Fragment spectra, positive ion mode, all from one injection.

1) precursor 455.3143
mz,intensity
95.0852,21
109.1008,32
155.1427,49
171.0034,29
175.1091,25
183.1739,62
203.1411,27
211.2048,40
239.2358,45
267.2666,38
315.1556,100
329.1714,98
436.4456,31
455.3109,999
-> Low-mass fragments fit 155.1427 C10H19O+, 109.1008 C8H13+, 95.0852 C7H11+. No formula scored well. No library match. It comes off at 40.1 min.

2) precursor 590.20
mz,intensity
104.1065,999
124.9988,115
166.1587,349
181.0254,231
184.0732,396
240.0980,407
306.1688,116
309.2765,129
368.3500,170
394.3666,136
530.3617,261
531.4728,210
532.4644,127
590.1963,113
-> Low-mass fragments fit 166.1587 C11H20N+, 104.1065 C5H14NO+. Commonly read as 104.1065 (choline), though other structures fit. No formula scored well. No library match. It comes off at 40.3 min.

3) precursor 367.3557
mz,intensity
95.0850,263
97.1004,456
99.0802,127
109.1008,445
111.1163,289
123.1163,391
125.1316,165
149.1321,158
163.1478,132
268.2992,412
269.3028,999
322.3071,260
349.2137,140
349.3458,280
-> Low-mass fragments fit 163.1478 C12H19+, 149.1321 C11H17+, 125.1316 C9H17+, 123.1163 C9H15+, 111.1163 C8H15+, 109.1008 C8H13+, 99.0802 C6H11O+, 97.1004 C7H13+, 95.0850 C7H11+. No formula scored well. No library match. It comes off at 40.4 min.

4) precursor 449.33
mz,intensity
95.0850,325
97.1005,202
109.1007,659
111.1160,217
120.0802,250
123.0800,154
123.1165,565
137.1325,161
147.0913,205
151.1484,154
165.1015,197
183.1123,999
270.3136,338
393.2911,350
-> Low-mass fragments fit 147.0913 C9H11N2+, 137.1325 C10H17+, 123.1165 C9H15+, 123.0800 C8H11O+, 120.0802 C8H10N+, 111.1160 C8H15+, 109.1007 C8H13+, 97.1005 C7H13+, 95.0850 C7H11+. Commonly read as 120.0802 (phenylalanine immonium), though other structures fit. No formula scored well. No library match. It comes off at 40.4 min.

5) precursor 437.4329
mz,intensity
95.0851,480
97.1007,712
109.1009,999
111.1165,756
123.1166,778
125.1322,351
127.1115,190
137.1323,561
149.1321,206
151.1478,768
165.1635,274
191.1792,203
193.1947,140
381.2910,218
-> Low-mass fragments fit 165.1635 C12H21+, 151.1478 C11H19+, 149.1321 C11H17+, 137.1323 C10H17+, 127.1115 C8H15O+, 125.1322 C9H17+, 123.1166 C9H15+, 111.1165 C8H15+, 109.1009 C8H13+, 97.1007 C7H13+, 95.0851 C7H11+. No formula scored well. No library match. It comes off at 40.7 min.

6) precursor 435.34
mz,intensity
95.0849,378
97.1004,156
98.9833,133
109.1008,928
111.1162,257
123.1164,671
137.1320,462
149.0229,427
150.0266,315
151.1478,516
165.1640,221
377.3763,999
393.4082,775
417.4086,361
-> Low-mass fragments fit 165.1640 C12H21+, 151.1478 C11H19+, 137.1320 C10H17+, 123.1164 C9H15+, 111.1162 C8H15+, 109.1008 C8H13+, 97.1004 C7H13+, 95.0849 C7H11+. No formula scored well. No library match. It comes off at 40.8 min.

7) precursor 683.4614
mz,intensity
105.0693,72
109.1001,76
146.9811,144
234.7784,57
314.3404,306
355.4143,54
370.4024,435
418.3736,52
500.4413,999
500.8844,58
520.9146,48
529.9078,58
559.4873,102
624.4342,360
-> Low-mass fragments fit 109.1001 C8H13+, 105.0693 C8H9+. No formula scored well. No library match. It comes off at 41.1 min.

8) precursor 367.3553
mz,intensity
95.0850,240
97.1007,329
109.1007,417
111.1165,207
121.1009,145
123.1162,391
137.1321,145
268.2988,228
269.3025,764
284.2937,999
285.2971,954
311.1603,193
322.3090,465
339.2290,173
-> Low-mass fragments fit 137.1321 C10H17+, 123.1162 C9H15+, 121.1009 C9H13+, 111.1165 C8H15+, 109.1007 C8H13+, 97.1007 C7H13+, 95.0850 C7H11+. No formula scored well. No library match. It comes off at 41.4 min.

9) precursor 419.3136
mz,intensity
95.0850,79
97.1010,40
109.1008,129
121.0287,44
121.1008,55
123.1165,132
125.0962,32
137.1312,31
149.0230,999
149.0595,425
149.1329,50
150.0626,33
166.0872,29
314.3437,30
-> Low-mass fragments fit 123.1165 C9H15+, 121.1008 C9H13+, 109.1008 C8H13+, 95.0850 C7H11+. No formula scored well. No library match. It comes off at 41.5 min.

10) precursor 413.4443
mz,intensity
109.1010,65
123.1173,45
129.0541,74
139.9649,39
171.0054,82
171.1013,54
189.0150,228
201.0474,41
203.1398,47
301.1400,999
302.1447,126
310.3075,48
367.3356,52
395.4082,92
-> Low-mass fragments fit 171.1013 C9H15O3+, 129.0541 C6H9O3+, 109.1010 C8H13+. No formula scored well. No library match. It comes off at 41.7 min.

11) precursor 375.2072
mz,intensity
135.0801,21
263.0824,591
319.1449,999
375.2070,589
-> No formula scored well. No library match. It comes off at 41.7 min.

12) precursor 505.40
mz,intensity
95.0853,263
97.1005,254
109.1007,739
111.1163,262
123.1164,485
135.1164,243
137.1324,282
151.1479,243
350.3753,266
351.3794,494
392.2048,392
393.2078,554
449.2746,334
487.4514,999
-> Low-mass fragments fit 151.1479 C11H19+, 137.1324 C10H17+, 135.1164 C10H15+, 123.1164 C9H15+, 111.1163 C8H15+, 109.1007 C8H13+, 97.1005 C7H13+, 95.0853 C7H11+. No formula scored well. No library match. It comes off at 42.1 min.

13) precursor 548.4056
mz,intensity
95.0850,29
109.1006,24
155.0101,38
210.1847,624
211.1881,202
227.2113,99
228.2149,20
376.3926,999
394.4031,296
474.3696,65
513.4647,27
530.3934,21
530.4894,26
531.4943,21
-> No formula scored well. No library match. It comes off at 42.2 min.

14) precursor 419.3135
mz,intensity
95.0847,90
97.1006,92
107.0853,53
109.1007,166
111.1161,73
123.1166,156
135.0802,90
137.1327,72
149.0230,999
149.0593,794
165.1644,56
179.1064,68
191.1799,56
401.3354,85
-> Low-mass fragments fit 137.1327 C10H17+, 135.0802 C9H11O+, 123.1166 C9H15+, 111.1161 C8H15+, 109.1007 C8H13+, 107.0853 C8H11+, 97.1006 C7H13+, 95.0847 C7H11+. No formula scored well. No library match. It comes off at 42.6 min.

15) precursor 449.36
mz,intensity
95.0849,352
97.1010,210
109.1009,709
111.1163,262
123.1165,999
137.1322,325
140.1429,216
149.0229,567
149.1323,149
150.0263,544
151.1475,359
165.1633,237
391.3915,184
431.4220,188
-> Low-mass fragments fit 165.1633 C12H21+, 151.1475 C11H19+, 149.1323 C11H17+, 140.1429 C9H18N+, 137.1322 C10H17+, 123.1165 C9H15+, 111.1163 C8H15+, 109.1009 C8H13+, 97.1010 C7H13+, 95.0849 C7H11+. No formula scored well. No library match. It comes off at 43.1 min.

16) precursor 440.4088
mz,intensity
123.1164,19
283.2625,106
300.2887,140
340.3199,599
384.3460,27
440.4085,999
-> No formula scored well. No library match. It comes off at 43.3 min.

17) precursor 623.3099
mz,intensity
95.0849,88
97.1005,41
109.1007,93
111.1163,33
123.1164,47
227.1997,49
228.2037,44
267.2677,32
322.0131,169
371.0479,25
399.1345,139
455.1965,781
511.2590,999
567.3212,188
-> Low-mass fragments fit 109.1007 C8H13+, 95.0849 C7H11+. No formula scored well. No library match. It comes off at 43.5 min.

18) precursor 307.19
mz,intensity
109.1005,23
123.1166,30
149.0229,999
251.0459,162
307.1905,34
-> No formula scored well. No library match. It comes off at 43.6 min.

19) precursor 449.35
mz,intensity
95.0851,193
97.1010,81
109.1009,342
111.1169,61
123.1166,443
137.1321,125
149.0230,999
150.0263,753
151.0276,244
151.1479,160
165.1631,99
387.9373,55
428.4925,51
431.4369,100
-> Low-mass fragments fit 165.1631 C12H21+, 151.1479 C11H19+, 137.1321 C10H17+, 123.1166 C9H15+, 111.1169 C8H15+, 109.1009 C8H13+, 97.1010 C7H13+, 95.0851 C7H11+. No formula scored well. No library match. It comes off at 44.0 min.

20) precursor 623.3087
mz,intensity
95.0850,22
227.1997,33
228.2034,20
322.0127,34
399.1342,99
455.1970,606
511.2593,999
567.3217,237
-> No formula scored well. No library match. It comes off at 44.7 min.

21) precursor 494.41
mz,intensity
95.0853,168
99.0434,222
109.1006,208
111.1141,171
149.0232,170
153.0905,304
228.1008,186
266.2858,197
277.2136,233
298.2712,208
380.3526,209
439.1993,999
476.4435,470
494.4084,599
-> Low-mass fragments fit 109.1006 C8H13+, 95.0853 C7H11+. No formula scored well. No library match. It comes off at 45.1 min.

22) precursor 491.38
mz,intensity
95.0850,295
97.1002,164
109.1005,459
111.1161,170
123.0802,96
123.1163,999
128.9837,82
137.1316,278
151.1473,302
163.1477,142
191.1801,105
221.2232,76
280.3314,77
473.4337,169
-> Low-mass fragments fit 163.1477 C12H19+, 151.1473 C11H19+, 137.1316 C10H17+, 123.1163 C9H15+, 123.0802 C8H11O+, 111.1161 C8H15+, 109.1005 C8H13+, 97.1002 C7H13+, 95.0850 C7H11+. No formula scored well. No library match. It comes off at 45.3 min.

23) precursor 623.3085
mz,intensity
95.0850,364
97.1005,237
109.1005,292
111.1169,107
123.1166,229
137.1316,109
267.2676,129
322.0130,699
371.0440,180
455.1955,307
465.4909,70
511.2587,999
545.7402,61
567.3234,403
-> Low-mass fragments fit 137.1316 C10H17+, 123.1166 C9H15+, 111.1169 C8H15+, 109.1005 C8H13+, 97.1005 C7H13+, 95.0850 C7H11+. No formula scored well. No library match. It comes off at 45.8 min.

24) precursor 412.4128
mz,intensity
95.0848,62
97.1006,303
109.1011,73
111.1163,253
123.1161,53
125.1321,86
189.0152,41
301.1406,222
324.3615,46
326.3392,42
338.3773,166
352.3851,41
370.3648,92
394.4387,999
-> Low-mass fragments fit 125.1321 C9H17+, 123.1161 C9H15+, 111.1163 C8H15+, 109.1011 C8H13+, 97.1006 C7H13+, 95.0848 C7H11+. No formula scored well. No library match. It comes off at 45.9 min.

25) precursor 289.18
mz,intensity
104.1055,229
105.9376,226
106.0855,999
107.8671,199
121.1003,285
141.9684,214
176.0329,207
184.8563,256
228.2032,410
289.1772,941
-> Low-mass fragments fit 121.1003 C9H13+. No formula scored well. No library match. It comes off at 46.1 min.

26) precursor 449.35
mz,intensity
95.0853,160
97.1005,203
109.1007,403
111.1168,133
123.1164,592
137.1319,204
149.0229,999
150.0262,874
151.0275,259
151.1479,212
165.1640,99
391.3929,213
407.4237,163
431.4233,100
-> Low-mass fragments fit 165.1640 C12H21+, 151.1479 C11H19+, 137.1319 C10H17+, 123.1164 C9H15+, 111.1168 C8H15+, 109.1007 C8H13+, 97.1005 C7H13+, 95.0853 C7H11+. No formula scored well. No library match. It comes off at 46.2 min.

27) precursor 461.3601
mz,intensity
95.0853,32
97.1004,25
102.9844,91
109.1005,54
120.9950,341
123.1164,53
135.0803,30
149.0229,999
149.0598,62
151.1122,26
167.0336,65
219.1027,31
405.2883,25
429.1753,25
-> Low-mass fragments fit 123.1164 C9H15+, 109.1005 C8H13+. No formula scored well. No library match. It comes off at 46.2 min.

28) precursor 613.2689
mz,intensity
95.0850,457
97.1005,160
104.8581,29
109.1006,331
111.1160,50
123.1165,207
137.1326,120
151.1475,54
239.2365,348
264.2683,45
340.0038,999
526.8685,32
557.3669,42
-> Low-mass fragments fit 151.1475 C11H19+, 137.1326 C10H17+, 123.1165 C9H15+, 111.1160 C8H15+, 109.1006 C8H13+, 97.1005 C7H13+, 95.0850 C7H11+. No formula scored well. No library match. It comes off at 46.3 min.

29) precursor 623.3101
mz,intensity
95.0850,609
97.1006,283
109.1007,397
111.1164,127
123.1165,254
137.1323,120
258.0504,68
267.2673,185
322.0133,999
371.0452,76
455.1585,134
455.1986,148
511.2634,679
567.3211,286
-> Low-mass fragments fit 137.1323 C10H17+, 123.1165 C9H15+, 111.1164 C8H15+, 109.1007 C8H13+, 97.1006 C7H13+, 95.0850 C7H11+. No formula scored well. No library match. It comes off at 47.0 min.

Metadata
Organism: Homo sapiens
Acquired on: LTQ Orbitrap Velos
Study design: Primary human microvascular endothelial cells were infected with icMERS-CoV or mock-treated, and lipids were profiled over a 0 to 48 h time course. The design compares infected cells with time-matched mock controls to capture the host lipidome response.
Sample metadata: time: 24 h; treatment: icMERS-CoV infection; material: primary human microvascular endothelial cells; method: lipidomics, positive mode, HSS T3 column, LTQ Orbitrap Velos; extract: MPLEx chloroform phase (lipids)
Dataset: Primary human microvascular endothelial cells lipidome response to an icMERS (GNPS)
Tags: omics, lipidomics, MERS-CoV
